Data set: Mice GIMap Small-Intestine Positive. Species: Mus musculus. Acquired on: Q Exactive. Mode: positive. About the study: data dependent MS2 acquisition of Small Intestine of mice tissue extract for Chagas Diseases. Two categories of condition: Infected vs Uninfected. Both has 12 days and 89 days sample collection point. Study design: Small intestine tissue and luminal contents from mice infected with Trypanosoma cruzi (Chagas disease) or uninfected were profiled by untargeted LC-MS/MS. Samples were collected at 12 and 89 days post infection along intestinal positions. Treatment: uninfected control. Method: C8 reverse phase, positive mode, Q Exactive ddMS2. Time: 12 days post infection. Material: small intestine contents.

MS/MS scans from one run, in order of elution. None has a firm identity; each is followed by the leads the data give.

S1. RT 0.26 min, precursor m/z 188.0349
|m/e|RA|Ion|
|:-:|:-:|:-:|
|70.065|15|C4H8N+|
|71.068|14||
|72.081|100|C4H10N+|
|96.005|6|C2H3NNaO2+ loss of C3H8OS|
|98.009|5||
|100.076|76|C5H10NO+ loss of HNaO2S|
|114.091|6||
|116.019|6||
|117.102|9||
|124.037|34|C4H7NNaO2+ loss of CH4OS|
|144.014|18||
|162.025|6||
|171.149|26||
|188.035|48|C5H11NNaO3S+ (precursor)|
Interpretation: Likely Methionine sulfoxide, C[S+]([O-])CCC(N)C(=O)O (C5H11NO3S, [M+Na]+). Confidence 0.83.
Chance of each structure for C5H11NO3S [M+Na]+: Methionine sulfoxide, C[S+]([O-])CCC(N)C(=O)O, p=0.83; none of these, p=0.17

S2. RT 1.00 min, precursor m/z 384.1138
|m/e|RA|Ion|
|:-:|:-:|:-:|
|70.065|13|C4H8N+|
|86.096|11|C5H12N+|
|110.071|61|C5H8N3+|
|120.081|7|C8H10N+|
|136.062|19|C5H6N5+|
|136.075|11|C8H10NO+|
|148.062|7|C6H6N5+|
|162.077|34|C7H8N5+|
|182.081|10|C9H12NO3+|
|188.057|11|C8H6N5O+|
|192.051|17|C7H6N5O2+|
|234.063|8|C9H8N5O3+|
|252.072|100|C9H10N5O4+|
|384.112|28|C14H18N5O8+ (precursor)|
Interpretation: Tentatively S-N6-succinyladenosine, O=C(O)CC(Nc1ncnc2c1ncn2C1OC(CO)C(O)C1O)C(=O)O (C14H17N5O8, [M+H]+). Class: Purine nucleosides. Confidence 0.63.
Chance of each structure for C14H17N5O8 [M+H]+: S-N6-succinyladenosine, O=C(O)CC(Nc1ncnc2c1ncn2C1OC(CO)C(O)C1O)C(=O)O, p=0.63; none of these, p=0.37

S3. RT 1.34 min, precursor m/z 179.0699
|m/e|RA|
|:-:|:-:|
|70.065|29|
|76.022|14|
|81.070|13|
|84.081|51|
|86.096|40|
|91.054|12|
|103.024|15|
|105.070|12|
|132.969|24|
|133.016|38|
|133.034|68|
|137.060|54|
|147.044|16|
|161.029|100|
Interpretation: Neutral losses: CH4O to 147.044, C2H2O to 137.060, C2H2O3 to 105.070. Small ions: 137.060 C8H9O2+, 105.070 C8H9+, 91.054 C7H7+, 81.070 C6H9+, 70.065 C4H8N+. Commonly read as 70.065 (proline immonium), though other structures fit.

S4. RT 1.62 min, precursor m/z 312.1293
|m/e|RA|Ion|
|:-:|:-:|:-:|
|70.065|37|C4H8N+|
|72.081|4||
|84.044|7|C4H6NO+|
|86.096|4||
|110.035|4||
|110.071|3||
|136.076|5|C8H10NO+|
|137.079|5||
|151.039|2||
|166.058|3||
|180.088|100|C7H10N5O+|
|182.081|2||
|183.084|4||
|215.139|9||
Interpretation: Tentatively N2,N2-Dimethylguanosine, CN(C)c1nc2c(ncn2C2OC(CO)C(O)C2O)c(=O)[nH]1 or a related isomer (C12H17N5O5, [M+H]+). A better scan would help confirm this. Confidence 0.52.
Chance of each structure for C12H17N5O5 [M+H]+: N2,N2-Dimethylguanosine, CN(C)c1nc2c(ncn2C2OC(CO)C(O)C2O)c(=O)[nH]1, p=0.24; none of these, p=0.76

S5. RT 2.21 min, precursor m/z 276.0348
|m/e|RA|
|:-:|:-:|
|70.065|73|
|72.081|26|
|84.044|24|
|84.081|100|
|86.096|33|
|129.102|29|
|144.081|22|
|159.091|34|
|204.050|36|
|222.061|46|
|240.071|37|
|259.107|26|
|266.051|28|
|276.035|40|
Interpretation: Small ions: 84.044 C4H6NO+, 72.081 C4H10N+, 70.065 C4H8N+. Commonly read as 84.044 (glutamate or glutamine fragment), 70.065 (proline immonium), though other structures fit.

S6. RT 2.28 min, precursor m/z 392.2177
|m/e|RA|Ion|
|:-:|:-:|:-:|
|56.050|12|C3H6N+|
|70.065|100|C4H8N+|
|72.081|8|C4H10N+|
|84.044|13|C4H6NO+|
|86.096|44|C5H12N+|
|104.053|8||
|110.071|12|C5H8N3+|
|116.070|23|C5H10NO2+|
|120.081|23|C8H10N+|
|136.075|22|C8H10NO+|
|229.154|14|C11H21N2O3+|
|233.131|9||
|279.133|7|C14H19N2O4+|
|392.221|9|C20H30N3O5+ (precursor)|
Interpretation: Tentatively Ile-Tyr-Pro, CCC(C)C(N)C(=O)NC(Cc1ccc(O)cc1)C(=O)N1CCCC1C(=O)O or a related isomer (C20H29N3O5, [M+H]+). Class: Carboxylic acids and derivatives. Confidence 0.51.
Chance of each structure for C20H29N3O5 [M+H]+: Ile-Tyr-Pro, CCC(C)C(N)C(=O)NC(Cc1ccc(O)cc1)C(=O)N1CCCC1C(=O)O, p=0.11; Leu-Tyr-Pro, CC(C)CC(N)C(=O)NC(Cc1ccc(O)cc1)C(=O)N1CCCC1C(=O)O, p=0.09; none of these, p=0.80

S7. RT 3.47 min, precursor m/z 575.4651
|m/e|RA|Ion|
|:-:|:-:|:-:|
|55.055|50|C4H7+|
|59.049|66|C3H7O+|
|60.081|39||
|67.054|96|C5H7+|
|69.070|51|C5H9+|
|79.054|51|C6H7+|
|81.070|100|C6H9+|
|93.070|51|C7H9+|
|95.085|95|C7H11+|
|105.070|39|C8H9+|
|107.085|43|C8H11+|
|109.101|38|C8H13+|
|119.085|39|C9H11+|
|557.456|54|C36H61O4+ loss of H2O|
Interpretation: Best ion formula, uncertain: C36H63O5+.

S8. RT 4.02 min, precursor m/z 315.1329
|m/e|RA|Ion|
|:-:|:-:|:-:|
|67.054|6|C5H7+|
|81.070|7|C6H9+|
|95.085|7|C7H11+|
|199.123|6|C13H15N2+|
|210.092|7|C14H12NO+|
|211.087|4||
|212.092|6|C10H14NO4+|
|227.083|8||
|227.117|25|C14H15N2O+ loss of C3H4O3|
|240.089|9||
|255.112|100|C15H15N2O2+ loss of C2H4O2|
|279.232|8||
|283.107|15|C16H15N2O3+ loss of CH4O|
|315.134|18|C17H19N2O4+ (precursor)|
Interpretation: C17H19N2O4+; most likely C17H18N2O4 as [M+H]+. No structure assigned. Confidence 0.81.

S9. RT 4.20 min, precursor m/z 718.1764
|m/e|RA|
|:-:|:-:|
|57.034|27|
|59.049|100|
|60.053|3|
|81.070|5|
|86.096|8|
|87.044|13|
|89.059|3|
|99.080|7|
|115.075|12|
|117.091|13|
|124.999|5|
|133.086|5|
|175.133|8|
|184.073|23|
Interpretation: Small ions: 117.091 C6H13O2+, 115.075 C6H11O2+, 99.080 C6H11O+, 87.044 C4H7O2+, 86.096 C5H12N+, 59.049 C3H7O+, 57.034 C3H5O+. Candidate ion formulas, none certain: C36H32NO15+ 0.22.

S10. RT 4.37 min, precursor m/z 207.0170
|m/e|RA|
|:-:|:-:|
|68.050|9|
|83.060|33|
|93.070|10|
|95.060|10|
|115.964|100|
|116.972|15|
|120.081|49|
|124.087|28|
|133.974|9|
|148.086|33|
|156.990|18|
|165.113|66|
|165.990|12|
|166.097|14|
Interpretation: Small ions: 95.060 C5H7N2+, 83.060 C4H7N2+, 68.050 C4H6N+.

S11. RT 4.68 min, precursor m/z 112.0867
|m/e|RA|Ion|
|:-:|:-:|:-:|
|56.050|2|C3H6N+ loss of C2H4N2|
|68.049|3|C4H6N+ loss of CH4N2|
|70.065|22|C4H8N+ loss of CH2N2|
|71.060|11|C3H7N2+ loss of C2H3N|
|79.996|3||
|84.081|2||
|85.076|8|C4H9N2+ loss of HCN|
|89.002|23||
|95.024|4||
|95.060|10|C5H7N2+ loss of NH3|
|96.044|3||
|98.007|7||
|100.011|6||
|112.087|100|C5H10N3+ (precursor)|
Interpretation: Composition C5H10N3+; not identified further. Class: Azoles. Confidence 1.00.

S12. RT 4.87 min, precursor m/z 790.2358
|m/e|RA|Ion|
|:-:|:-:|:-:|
|57.034|23|C3H5O+|
|59.049|100|C3H7O+|
|81.031|4||
|81.070|4|C6H9+|
|86.096|8|C5H12N+|
|87.044|12|C4H7O2+|
|89.060|3||
|99.080|7|C6H11O+|
|115.075|11|C6H11O2+|
|117.091|14|C6H13O2+|
|125.000|4||
|175.132|9|C9H19O3+|
|184.073|22|C9H12O4+•|
|233.174|5|C12H25O4+|
Interpretation: Best ion formula, uncertain: C37H44NO16S+. Confidence 0.54.

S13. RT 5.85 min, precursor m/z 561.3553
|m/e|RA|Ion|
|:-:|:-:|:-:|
|81.070|10|C6H9+|
|95.085|9|C7H11+|
|107.085|12|C8H11+|
|126.022|46|C2H8NO3S+|
|145.101|11|C11H13+|
|157.101|10|C12H13+|
|159.117|12|C12H15+|
|199.148|10|C15H19+|
|209.132|15||
|227.143|10|C16H19O+|
|319.241|14|C16H35N2O2S+|
|337.252|34|C16H37N2O3S+|
|462.267|100|C26H40NO4S+ loss of C2H13NO3|
|480.276|38|C26H42NO5S+ loss of C2H11NO2|
Interpretation: Best ion formula, uncertain: C28H53N2O7S+. Confidence 0.60.

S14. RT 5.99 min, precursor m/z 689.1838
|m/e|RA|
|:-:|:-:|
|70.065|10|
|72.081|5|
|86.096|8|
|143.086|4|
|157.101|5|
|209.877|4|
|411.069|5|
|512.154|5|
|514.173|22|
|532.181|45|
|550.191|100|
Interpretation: Small ions: 86.096 C5H12N+, 72.081 C4H10N+, 70.065 C4H8N+.

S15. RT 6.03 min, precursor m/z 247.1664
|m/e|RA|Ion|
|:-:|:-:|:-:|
|67.054|2||
|70.065|5|C4H8N+|
|72.081|8|C4H10N+|
|81.070|5|C6H9+|
|86.096|8|C5H12N+|
|93.070|4|C7H9+|
|98.984|31||
|105.070|2||
|120.081|6|C8H10N+|
|124.087|100|C6H10N3+|
|125.953|2||
|148.086|5|C8H10N3+ loss of C4H9N3|
|173.021|6||
|247.166|10|C12H19N6+ (precursor)|
Interpretation: Best ion formula, uncertain: C12H19N6+. Confidence 0.84.

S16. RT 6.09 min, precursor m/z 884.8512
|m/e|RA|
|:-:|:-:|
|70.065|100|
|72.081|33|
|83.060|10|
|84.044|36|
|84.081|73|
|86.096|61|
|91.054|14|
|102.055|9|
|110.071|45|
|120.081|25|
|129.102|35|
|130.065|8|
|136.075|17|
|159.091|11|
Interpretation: Small ions: 159.091 C10H11N2+, 136.075 C8H10NO+, 130.065 C9H8N+, 129.102 C6H13N2O+, 120.081 C8H10N+, 110.071 C5H8N3+, 102.055 C4H8NO2+, 91.054 C7H7+, 86.096 C5H12N+, 84.081 C5H10N+, 84.044 C4H6NO+, 83.060 C4H7N2+, 72.081 C4H10N+, 70.065 C4H8N+. Commonly read as 136.075 (tyrosine immonium), 120.081 (phenylalanine immonium), 110.071 (histidine immonium), though other structures fit.

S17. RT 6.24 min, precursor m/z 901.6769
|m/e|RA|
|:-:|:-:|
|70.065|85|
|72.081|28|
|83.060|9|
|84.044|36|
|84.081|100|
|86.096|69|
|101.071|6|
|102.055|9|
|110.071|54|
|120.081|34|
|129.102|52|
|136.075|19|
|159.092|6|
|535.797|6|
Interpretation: Small ions: 159.092 C10H11N2+, 136.075 C8H10NO+, 129.102 C6H13N2O+, 120.081 C8H10N+, 110.071 C5H8N3+, 102.055 C4H8NO2+, 101.071 C4H9N2O+, 86.096 C5H12N+, 84.081 C5H10N+, 84.044 C4H6NO+, 83.060 C4H7N2+, 72.081 C4H10N+, 70.065 C4H8N+. Commonly read as 136.075 (tyrosine immonium), 120.081 (phenylalanine immonium), 110.071 (histidine immonium), though other structures fit.

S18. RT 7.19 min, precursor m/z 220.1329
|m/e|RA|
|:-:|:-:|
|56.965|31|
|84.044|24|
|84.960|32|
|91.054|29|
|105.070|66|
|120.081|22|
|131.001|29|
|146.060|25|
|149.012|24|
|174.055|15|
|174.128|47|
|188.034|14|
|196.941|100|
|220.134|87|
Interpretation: Composition C13H18NO2+; not identified further.
